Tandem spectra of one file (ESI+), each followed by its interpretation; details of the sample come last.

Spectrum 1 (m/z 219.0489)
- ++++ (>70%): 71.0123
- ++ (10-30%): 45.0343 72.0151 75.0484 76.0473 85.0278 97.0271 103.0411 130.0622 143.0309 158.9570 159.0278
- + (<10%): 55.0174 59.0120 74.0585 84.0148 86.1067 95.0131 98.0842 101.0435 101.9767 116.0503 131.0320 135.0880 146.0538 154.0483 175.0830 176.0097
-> Best ion formula, uncertain: C8H11O7+. Estimated probability 0.69. RT = 138 s.
Fragment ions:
- 45.0343 C2H5O+
- 55.0174 C3H3O+
- 59.0120 C2H3O2+
- 71.0123 C3H3O2+
- 85.0278 C4H5O2+
- 95.0131 C5H3O2+
- 97.0271 C5H5O2+
- 159.0278 C6H7O5+ (loss of C2H4O2)

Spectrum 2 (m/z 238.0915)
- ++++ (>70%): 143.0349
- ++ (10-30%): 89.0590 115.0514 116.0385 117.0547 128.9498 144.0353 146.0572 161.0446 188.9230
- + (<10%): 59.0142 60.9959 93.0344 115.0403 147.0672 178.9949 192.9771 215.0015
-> Best ion formula, uncertain: C8H16NO7+. RT = 159 s

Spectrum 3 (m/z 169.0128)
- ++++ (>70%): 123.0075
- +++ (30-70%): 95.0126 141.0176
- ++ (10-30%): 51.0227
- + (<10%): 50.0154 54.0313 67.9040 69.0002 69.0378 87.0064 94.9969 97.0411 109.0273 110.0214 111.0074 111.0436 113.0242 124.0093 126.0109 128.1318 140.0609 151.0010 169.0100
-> Ion C7H5O5+, likely [M+H]+ of C7H4O5; structure open. Estimated probability 0.85. RT = 131 s.
Possible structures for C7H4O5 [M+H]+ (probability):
- 6-hydroxy-3,4-dioxocyclohexa-1,5-diene-1-carboxylic acid, O=C(O)C1=CC(=O)C(=O)C=C1O 9%
- O=C(O)c1ccc(O)c2ooc12 8%
- 6-formyl-4-oxopyran-2-carboxylic acid, O=Cc1cc(=O)cc(C(=O)O)o1 3%
- 3-(2,5-dioxofuran-3-yl)prop-2-enoic acid, O=C(O)C=CC1=CC(=O)OC1=O 3%
- none of these 77%
Fragment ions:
- 51.0227 C4H3+
- 87.0064 C3H3O3+ (loss of C4H2O2)
- 95.0126 C5H3O2+ (loss of C2H2O3)
- 141.0176 C6H5O4+ (loss of CO)

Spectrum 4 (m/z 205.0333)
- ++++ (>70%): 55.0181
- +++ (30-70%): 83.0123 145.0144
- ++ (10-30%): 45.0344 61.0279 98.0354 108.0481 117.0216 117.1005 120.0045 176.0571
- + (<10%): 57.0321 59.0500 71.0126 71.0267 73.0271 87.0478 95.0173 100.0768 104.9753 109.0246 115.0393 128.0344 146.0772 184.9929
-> Ion formula C7H9O7+; adduct and structure open. A better scan would help confirm this. Estimated probability 0.93. RT = 138 s.
Fragment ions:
- 55.0181 C3H3O+
- 61.0279 C2H5O2+
- 71.0126 C3H3O2+
- 83.0123 C4H3O2+
- 115.0393 C5H7O3+ (loss of C2H2O4)

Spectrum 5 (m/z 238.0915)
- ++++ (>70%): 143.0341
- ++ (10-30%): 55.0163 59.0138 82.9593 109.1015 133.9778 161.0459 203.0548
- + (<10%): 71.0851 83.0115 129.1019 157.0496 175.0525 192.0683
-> Best ion formula, uncertain: C8H16NO7+. Estimated probability 0.79. RT = 160 s.
Fragment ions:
- 71.0851 C5H11+
- 83.0115 C4H3O2+
- 143.0341 C6H7O4+ (loss of C2H9NO3)
- 157.0496 C7H9O4+ (loss of CH7NO3)
- 203.0548 C8H11O6+ (loss of H2O + NH3)

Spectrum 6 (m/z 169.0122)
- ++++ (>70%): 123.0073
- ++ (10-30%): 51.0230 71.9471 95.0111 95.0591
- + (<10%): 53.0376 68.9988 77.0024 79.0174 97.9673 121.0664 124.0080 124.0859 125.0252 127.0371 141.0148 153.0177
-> Ion C7H5O5+, likely [M+H]+ of C7H4O5; structure open. A better scan would help confirm this. Estimated probability 0.88. RT = 130 s.
Possible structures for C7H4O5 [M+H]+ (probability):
- 3-(2,5-dioxofuran-3-yl)prop-2-enoic acid, O=C(O)C=CC1=CC(=O)OC1=O 17%
- 6-formyl-4-oxopyran-2-carboxylic acid, O=Cc1cc(=O)cc(C(=O)O)o1 6%
- O=Cc1cc(C(=O)O)oc(=O)c1 (in silico) 4%
- O=Cc1ccc(C(=O)O)oc1=O (in silico) 3%
- none of these 70%
Fragment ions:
- 51.0230 C4H3+
- 53.0376 C4H5+

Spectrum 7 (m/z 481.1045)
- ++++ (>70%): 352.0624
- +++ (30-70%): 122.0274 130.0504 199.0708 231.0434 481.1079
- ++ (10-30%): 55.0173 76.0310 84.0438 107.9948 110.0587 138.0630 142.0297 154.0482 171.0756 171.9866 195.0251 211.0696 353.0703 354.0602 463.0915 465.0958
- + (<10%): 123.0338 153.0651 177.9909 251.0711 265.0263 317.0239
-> Formula candidates: C16H25N4O9S2+ (score 0.14, explains 100%). Neutral losses: C5H7NO3 to 352.0624. By mass alone: 171.0756 C7H11N2O3+, 130.0504 C5H8NO3+, 84.0438 C4H6NO+, 55.0173 C3H3O+. Commonly read as 84.0438 (glutamate or glutamine fragment), though other structures fit. RT = 149 s

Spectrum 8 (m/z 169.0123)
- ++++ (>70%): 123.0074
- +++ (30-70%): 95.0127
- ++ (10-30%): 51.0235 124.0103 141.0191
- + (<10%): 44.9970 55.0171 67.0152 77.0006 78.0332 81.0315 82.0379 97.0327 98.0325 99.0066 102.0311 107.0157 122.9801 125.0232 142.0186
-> Ion C7H5O5+, likely [M+H]+ of C7H4O5; structure open. A better scan would help confirm this. Estimated probability 0.88. RT = 133 s.
Possible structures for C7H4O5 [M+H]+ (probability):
- 3-(2,5-dioxofuran-3-yl)prop-2-enoic acid, O=C(O)C=CC1=CC(=O)OC1=O 17%
- 6-formyl-4-oxopyran-2-carboxylic acid, O=Cc1cc(=O)cc(C(=O)O)o1 6%
- O=Cc1cc(C(=O)O)oc(=O)c1 (in silico) 4%
- O=Cc1ccc(C(=O)O)oc1=O (in silico) 3%
- none of these 70%
Fragment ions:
- 44.9970 CHO2+
- 51.0235 C4H3+
- 55.0171 C3H3O+
- 95.0127 C5H3O2+ (loss of C2H2O3)
- 99.0066 C4H3O3+ (loss of C3H2O2)
- 125.0232 C6H5O3+ (loss of CO2)

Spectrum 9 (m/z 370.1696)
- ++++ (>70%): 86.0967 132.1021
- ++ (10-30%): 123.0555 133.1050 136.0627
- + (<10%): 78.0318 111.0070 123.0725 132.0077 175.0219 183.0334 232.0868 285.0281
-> Best ion formula, uncertain: C14H28NO10+. The call may need more than this one scan. Estimated probability 0.56. RT = 131 s.
Fragment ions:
- 111.0070 C5H3O3+

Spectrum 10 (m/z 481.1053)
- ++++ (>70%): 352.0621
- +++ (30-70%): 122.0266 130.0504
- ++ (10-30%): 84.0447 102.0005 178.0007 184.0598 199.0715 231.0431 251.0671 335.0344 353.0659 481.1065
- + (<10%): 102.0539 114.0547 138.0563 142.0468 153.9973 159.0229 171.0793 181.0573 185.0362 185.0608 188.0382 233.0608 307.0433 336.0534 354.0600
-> Neutral losses: C5H7NO3 to 352.0621. By mass alone: 130.0504 C5H8NO3+, 114.0547 C5H8NO2+, 102.0539 C4H8NO2+, 84.0447 C4H6NO+. Commonly read as 84.0447 (glutamate or glutamine fragment), though other structures fit. RT = 151 s

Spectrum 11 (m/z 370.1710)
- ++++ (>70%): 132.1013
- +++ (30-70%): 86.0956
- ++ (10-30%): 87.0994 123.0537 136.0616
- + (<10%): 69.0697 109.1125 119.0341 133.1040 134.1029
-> By mass alone: 86.0956 C5H12N+. Commonly read as 86.0956 (leucine or isoleucine immonium), though other structures fit. RT = 134 s

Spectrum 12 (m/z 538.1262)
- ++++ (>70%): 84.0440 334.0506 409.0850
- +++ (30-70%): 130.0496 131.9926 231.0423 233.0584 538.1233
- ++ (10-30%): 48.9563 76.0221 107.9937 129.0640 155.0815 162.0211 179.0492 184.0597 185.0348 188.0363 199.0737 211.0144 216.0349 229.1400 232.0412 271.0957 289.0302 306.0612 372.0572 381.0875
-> Neutral losses: C5H7NO3 to 409.0850. By mass alone: 130.0496 C5H8NO3+, 84.0440 C4H6NO+. Commonly read as 84.0440 (glutamate or glutamine fragment), though other structures fit. RT = 155 s

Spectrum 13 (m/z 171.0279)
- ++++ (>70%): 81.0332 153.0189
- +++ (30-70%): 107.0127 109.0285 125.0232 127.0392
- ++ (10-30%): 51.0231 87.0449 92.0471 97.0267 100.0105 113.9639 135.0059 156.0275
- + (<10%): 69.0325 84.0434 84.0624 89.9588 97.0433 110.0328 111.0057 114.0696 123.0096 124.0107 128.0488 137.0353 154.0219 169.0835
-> [M+H]+ of C7H6O5; a weak lead is Gallic acid, O=C(O)c1cc(O)c(O)c(O)c1 or something close to it. A better scan would help confirm this. Estimated probability 0.52. RT = 137 s.
Possible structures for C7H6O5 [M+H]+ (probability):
- Gallic acid, O=C(O)c1cc(O)c(O)c(O)c1 32%
- 4-hydroxy-3,5-dioxocyclohexene-1-carboxylic acid, O=C(O)C1=CC(=O)C(O)C(=O)C1 4%
- none of these 64%
Fragment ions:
- 51.0231 C4H3+
- 69.0325 C4H5O+
- 81.0332 C5H5O+ (loss of C2H2O4)
- 109.0285 C6H5O2+ (loss of CH2O3)
- 125.0232 C6H5O3+ (loss of CH2O2)
- 127.0392 C6H7O3+ (loss of CO2)

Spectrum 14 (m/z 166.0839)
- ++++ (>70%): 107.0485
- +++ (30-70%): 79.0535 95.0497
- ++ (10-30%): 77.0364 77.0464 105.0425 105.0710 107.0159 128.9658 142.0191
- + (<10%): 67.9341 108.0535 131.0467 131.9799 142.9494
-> By mass alone: 79.0535 C6H7+. RT = 150 s

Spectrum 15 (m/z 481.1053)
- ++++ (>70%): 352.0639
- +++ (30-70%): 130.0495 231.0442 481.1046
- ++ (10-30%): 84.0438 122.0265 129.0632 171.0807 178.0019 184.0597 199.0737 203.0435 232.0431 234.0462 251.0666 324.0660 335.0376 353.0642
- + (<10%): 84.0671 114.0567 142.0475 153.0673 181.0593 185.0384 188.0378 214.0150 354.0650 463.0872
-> Neutral losses: C5H7NO3 to 352.0639. By mass alone: 130.0495 C5H8NO3+, 84.0438 C4H6NO+. Commonly read as 84.0438 (glutamate or glutamine fragment), though other structures fit. RT = 151 s

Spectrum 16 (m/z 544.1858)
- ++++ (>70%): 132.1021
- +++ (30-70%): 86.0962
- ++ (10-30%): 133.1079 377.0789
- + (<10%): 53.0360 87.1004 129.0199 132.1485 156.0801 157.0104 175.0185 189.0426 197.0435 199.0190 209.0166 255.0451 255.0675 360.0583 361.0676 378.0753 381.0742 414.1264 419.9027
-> By mass alone: 156.0801 C11H10N+, 132.1485 C6H18N3+, 132.1021 C6H14NO2+, 86.0962 C5H12N+. Commonly read as 86.0962 (leucine or isoleucine immonium), though other structures fit. RT = 134 s

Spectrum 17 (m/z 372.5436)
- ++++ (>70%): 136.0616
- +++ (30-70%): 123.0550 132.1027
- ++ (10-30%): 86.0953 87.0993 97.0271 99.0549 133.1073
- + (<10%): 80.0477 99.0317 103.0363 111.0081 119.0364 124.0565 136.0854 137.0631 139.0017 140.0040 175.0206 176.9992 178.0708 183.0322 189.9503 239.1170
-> By mass alone: 123.0550 C6H7N2O+, 99.0549 C4H7N2O+, 86.0953 C5H12N+. Commonly read as 86.0953 (leucine or isoleucine immonium), though other structures fit. RT = 132 s

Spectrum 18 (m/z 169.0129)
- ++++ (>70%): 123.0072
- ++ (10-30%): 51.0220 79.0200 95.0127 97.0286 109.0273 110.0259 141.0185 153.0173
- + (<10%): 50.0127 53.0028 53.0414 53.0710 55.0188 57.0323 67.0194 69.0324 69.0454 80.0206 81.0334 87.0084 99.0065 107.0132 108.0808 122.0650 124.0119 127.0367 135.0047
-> Ion C7H5O5+, likely [M+H]+ of C7H4O5; structure open. Estimated probability 0.85. RT = 135 s.
Possible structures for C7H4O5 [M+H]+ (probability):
- 6-hydroxy-3,4-dioxocyclohexa-1,5-diene-1-carboxylic acid, O=C(O)C1=CC(=O)C(=O)C=C1O 9%
- O=C(O)c1ccc(O)c2ooc12 8%
- 6-formyl-4-oxopyran-2-carboxylic acid, O=Cc1cc(=O)cc(C(=O)O)o1 3%
- 3-(2,5-dioxofuran-3-yl)prop-2-enoic acid, O=C(O)C=CC1=CC(=O)OC1=O 3%
- none of these 77%
Fragment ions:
- 51.0220 C4H3+
- 53.0028 C3HO+
- 69.0324 C4H5O+ (loss of C3O4)
- 81.0334 C5H5O+ (loss of C2O4)
- 87.0084 C3H3O3+ (loss of C4H2O2)
- 95.0127 C5H3O2+ (loss of C2H2O3)
- 97.0286 C5H5O2+ (loss of C2O3)
- 99.0065 C4H3O3+ (loss of C3H2O2)
- 141.0185 C6H5O4+ (loss of CO)

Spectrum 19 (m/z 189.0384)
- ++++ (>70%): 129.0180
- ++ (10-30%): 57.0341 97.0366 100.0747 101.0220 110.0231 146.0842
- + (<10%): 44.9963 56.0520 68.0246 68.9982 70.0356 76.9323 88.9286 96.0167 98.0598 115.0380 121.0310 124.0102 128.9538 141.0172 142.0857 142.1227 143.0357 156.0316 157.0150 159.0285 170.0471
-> Ion C7H9O6+, likely [M+H]+ of C7H8O6; structure open. Estimated probability 0.78. RT = 132 s.
Possible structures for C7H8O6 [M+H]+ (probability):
- 6-methoxy-2,5,6-trioxohexanoic acid, COC(=O)C(=O)CCC(=O)C(=O)O 6%
- 5-(1-hydroxy-2-methoxyethyl)oxolane-2,3,4-trione, COCC(O)C1OC(=O)C(=O)C1=O 6%
- 6-methoxy-2,4,5-trioxohexanoic acid, COCC(=O)C(=O)CC(=O)C(=O)O 5%
- none of these 83%
Fragment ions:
- 44.9963 CHO2+
- 57.0341 C3H5O+
- 101.0220 C4H5O3+ (loss of C3H4O3)
- 115.0380 C5H7O3+ (loss of C2H2O3)
- 129.0180 C5H5O4+ (loss of C2H4O2)
- 141.0172 C6H5O4+ (loss of CH4O2)
- 159.0285 C6H7O5+ (loss of CH2O)

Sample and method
Organism or sample type: Nepenthes x ventrata
Acquired on: Bruker Daltonics maXis series
Preparation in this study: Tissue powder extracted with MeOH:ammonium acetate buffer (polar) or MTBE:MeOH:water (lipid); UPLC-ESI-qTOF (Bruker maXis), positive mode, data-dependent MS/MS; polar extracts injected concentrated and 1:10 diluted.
Extract: polar (methanol buffer)
Material: pitcher tissue
Method: concentrated injection, positive mode
Time: 72 h
Treatment: fed Drosophila melanogaster
Data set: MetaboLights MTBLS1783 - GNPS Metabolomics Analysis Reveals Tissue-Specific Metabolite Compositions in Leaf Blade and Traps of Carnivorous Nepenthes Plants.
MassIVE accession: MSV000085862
